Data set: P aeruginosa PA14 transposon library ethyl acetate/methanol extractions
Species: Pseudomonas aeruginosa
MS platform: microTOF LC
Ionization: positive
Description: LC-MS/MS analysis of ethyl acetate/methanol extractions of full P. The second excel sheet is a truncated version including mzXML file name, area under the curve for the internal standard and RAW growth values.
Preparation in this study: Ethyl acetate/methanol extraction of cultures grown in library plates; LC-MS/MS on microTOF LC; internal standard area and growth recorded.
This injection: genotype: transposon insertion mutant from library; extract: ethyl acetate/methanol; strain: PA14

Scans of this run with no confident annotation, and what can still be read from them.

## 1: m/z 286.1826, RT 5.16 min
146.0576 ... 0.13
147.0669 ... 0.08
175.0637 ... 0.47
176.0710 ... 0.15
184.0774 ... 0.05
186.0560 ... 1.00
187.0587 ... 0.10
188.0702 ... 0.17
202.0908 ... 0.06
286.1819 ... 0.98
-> Reads as calcium adduct ion (CaC15H29NNa+). Confidence 0.79.

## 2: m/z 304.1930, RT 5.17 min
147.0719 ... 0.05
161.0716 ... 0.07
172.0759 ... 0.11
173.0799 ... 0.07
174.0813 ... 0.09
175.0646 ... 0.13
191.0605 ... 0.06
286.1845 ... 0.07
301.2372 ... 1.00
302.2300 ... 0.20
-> Best ion formula, uncertain: C18H26NO3+. Some main peaks are unassigned, so the spectrum may be mixed.

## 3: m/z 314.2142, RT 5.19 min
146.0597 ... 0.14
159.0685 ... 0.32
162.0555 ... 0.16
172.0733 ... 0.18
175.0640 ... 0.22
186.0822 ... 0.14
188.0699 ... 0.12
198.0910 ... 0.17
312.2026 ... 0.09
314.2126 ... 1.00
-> Likely formula C20H27NO2 ([M+H]+, ion C20H28NO2+). Confidence 0.71.
Annotated peaks: 146.0597: C9H8NO+ | 162.0555: C9H8NO2+ | 188.0699: C11H10NO2+ | 198.0910: C13H12NO+ | 314.2126: C20H28NO2+ (precursor)
